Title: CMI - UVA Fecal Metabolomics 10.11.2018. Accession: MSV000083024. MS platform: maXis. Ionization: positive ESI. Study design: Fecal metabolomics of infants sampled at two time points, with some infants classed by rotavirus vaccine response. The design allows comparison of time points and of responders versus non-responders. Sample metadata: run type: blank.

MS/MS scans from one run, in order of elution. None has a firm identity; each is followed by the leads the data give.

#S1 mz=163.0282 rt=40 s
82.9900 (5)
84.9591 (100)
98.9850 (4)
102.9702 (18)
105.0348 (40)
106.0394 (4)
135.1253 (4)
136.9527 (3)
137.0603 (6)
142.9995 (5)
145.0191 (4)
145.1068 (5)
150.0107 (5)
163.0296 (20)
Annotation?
Likely inorganic or metal-containing ion. Estimated probability 0.80.

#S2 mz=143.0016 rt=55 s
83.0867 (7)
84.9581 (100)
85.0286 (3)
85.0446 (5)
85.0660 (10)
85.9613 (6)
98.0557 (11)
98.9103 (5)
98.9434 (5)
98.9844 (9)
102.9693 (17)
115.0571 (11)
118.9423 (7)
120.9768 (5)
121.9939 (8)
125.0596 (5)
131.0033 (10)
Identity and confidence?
Not annotated.

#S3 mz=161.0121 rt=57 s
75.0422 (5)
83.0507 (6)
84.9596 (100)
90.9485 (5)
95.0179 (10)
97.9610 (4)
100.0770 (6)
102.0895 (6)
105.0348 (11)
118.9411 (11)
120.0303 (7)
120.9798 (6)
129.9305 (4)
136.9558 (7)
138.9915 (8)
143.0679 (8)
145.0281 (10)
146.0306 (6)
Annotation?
Likely inorganic or metal-containing ion. A better scan would help confirm this. Estimated probability 0.78.

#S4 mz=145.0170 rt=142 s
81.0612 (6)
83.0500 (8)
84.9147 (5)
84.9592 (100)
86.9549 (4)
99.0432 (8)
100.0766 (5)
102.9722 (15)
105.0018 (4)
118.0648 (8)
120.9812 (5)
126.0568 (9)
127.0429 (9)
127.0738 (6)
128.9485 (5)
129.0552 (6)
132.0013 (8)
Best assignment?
Likely inorganic or metal-containing ion. Estimated probability 0.80.

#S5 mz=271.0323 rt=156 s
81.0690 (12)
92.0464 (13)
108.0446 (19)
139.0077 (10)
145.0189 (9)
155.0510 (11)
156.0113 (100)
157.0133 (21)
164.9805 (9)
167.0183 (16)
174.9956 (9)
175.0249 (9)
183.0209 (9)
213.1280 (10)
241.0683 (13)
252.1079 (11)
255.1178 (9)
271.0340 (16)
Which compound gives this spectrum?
[M+H]+ of C9H10N4O2S2, probably sulfamethizole, Cc1nnc(NS(=O)(=O)c2ccc(N)cc2)s1. Likely class: Benzene and substituted derivatives. Estimated probability 0.79.
Peak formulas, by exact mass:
- m/z 81.0690 C6H9+
- m/z 108.0446 C6H6NO+
- m/z 139.0077 C4H3N4S+
- m/z 155.0510 C6H9N3S+•
- m/z 156.0113 C6H6NO2S+
- m/z 271.0340 precursor
Ranked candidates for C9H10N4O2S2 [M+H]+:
- sulfamethizole, Cc1nnc(NS(=O)(=O)c2ccc(N)cc2)s1: 79%
- Cc1nsc(NS(=O)(=O)c2ccc(N)cc2)n1: 6%
- none of these: 15%

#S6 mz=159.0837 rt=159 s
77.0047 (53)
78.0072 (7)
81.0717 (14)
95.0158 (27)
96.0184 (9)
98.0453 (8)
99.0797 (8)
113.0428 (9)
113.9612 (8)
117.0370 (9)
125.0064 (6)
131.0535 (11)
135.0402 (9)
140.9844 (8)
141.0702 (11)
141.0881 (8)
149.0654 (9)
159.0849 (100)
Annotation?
Ion formula probably C8H15OS+.

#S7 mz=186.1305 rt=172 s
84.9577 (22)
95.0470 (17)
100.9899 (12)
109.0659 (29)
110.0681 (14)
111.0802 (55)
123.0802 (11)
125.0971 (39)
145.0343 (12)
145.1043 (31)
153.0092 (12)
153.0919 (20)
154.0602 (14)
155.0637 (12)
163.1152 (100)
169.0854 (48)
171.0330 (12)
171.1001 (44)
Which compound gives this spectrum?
No annotation.

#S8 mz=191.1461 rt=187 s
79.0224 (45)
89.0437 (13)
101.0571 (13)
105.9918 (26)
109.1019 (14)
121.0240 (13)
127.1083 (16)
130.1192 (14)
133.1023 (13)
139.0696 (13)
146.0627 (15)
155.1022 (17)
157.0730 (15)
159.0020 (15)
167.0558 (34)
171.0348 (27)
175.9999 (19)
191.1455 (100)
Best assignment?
Unknown.

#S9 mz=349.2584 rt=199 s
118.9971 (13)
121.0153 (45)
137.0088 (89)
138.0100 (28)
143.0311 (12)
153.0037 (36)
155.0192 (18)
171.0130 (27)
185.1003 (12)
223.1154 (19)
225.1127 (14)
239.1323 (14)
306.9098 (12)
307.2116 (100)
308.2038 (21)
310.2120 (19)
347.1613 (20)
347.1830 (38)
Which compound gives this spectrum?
Losses from the precursor: C3H6 to 307.2116.

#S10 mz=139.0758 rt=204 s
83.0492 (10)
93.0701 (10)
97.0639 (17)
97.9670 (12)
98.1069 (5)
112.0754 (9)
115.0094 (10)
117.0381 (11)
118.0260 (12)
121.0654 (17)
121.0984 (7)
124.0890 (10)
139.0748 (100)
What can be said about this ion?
Ion C8H11O2+, likely [M+H]+ of C8H10O2; structure open.

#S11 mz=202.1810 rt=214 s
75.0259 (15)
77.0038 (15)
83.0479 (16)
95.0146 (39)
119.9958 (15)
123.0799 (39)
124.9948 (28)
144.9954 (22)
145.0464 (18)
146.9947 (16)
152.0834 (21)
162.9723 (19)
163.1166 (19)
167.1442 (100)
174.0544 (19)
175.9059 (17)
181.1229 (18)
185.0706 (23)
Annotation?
Composition C11H24NO2+; not identified further. Some main peaks are unassigned, so the spectrum may be mixed.

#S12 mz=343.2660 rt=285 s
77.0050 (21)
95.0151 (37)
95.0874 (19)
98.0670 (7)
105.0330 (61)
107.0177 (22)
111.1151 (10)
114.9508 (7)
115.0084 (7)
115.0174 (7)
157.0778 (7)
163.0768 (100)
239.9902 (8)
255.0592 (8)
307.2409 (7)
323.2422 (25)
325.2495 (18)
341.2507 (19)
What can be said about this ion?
No annotation.

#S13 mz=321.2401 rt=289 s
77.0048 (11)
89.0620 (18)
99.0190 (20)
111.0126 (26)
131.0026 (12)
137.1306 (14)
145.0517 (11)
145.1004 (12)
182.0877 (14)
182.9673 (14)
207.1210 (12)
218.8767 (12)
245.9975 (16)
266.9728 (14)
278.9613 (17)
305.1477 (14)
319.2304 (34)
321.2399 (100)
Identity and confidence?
Composition C18H34NaO3+; not identified further. This ion alone may not settle the call. Some main peaks are unassigned, so the spectrum may be mixed.

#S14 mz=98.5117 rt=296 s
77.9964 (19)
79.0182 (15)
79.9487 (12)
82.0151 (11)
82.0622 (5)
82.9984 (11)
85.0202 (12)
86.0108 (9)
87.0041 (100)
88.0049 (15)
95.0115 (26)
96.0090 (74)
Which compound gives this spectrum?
Not annotated.

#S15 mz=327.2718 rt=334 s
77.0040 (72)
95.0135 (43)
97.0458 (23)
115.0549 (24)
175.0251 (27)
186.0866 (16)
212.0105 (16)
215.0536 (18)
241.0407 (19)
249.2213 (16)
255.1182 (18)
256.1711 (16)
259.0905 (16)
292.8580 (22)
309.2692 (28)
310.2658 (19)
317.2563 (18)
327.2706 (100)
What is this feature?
By mass alone: 115.0549 C9H7+, 95.0135 C5H3O2+.

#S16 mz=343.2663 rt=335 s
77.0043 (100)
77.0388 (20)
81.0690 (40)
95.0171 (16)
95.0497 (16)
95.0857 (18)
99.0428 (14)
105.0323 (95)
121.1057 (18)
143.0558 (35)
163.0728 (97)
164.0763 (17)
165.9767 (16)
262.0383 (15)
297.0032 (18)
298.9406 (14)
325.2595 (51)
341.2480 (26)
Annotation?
By mass alone: 95.0857 C7H11+, 77.0388 C6H5+.

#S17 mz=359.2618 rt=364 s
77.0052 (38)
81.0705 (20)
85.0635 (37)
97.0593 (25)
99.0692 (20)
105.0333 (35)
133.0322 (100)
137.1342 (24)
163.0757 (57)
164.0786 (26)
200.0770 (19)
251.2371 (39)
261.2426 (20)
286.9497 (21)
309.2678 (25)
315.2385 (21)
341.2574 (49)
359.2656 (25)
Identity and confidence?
By mass alone: 81.0705 C6H9+.

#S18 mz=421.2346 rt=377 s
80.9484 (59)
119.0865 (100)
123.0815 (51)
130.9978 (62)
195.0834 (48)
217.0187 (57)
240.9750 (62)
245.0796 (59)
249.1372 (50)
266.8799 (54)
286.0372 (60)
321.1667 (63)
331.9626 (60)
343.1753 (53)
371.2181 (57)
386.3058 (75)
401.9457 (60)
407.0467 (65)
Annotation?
By mass alone: 123.0815 C8H11O+, 119.0865 C9H11+.

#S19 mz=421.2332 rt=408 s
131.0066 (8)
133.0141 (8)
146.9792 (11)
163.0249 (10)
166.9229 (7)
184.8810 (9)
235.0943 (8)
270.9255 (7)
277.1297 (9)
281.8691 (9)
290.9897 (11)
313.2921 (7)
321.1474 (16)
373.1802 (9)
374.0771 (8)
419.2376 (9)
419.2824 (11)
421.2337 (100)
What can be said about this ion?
Ion formula probably C18H39NaO7P+. A better scan would help confirm this.

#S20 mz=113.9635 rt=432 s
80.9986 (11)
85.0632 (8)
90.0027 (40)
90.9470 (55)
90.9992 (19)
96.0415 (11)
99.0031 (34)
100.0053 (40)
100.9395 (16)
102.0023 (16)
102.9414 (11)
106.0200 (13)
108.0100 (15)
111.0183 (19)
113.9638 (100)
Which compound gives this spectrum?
Likely iron adduct ion: FeC2H4NO+. Estimated probability 0.97.

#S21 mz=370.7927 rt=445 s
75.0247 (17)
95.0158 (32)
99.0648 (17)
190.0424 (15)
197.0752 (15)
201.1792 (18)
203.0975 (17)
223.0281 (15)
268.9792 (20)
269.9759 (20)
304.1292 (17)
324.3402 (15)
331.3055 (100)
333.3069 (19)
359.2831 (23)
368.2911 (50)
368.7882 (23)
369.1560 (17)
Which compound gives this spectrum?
Unassigned.

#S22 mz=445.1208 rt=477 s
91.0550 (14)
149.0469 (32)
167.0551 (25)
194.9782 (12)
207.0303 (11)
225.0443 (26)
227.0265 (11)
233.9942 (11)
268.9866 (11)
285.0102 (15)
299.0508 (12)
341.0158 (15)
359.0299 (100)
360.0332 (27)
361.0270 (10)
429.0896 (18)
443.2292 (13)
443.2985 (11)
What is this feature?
By mass alone: 91.0550 C7H7+.

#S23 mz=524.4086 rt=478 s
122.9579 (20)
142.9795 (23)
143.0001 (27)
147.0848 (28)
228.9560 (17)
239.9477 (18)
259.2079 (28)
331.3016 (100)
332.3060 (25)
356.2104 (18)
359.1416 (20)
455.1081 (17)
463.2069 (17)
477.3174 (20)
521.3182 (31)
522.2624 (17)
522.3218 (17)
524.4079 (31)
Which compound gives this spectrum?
Ion formula probably C27H59NO6P+.

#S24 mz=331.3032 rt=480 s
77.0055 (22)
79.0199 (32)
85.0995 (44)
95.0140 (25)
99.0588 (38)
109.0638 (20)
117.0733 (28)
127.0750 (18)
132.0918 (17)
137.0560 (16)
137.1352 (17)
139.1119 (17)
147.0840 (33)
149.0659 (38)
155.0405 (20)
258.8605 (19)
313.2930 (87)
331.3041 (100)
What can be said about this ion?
Losses from the precursor: H2O to 313.2930. By mass alone: 95.0140 C5H3O2+.

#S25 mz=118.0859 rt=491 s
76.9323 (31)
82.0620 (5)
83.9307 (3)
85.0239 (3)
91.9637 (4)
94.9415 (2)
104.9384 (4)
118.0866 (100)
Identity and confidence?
Ion formula probably C5H12NO2+. A better scan would help confirm this.
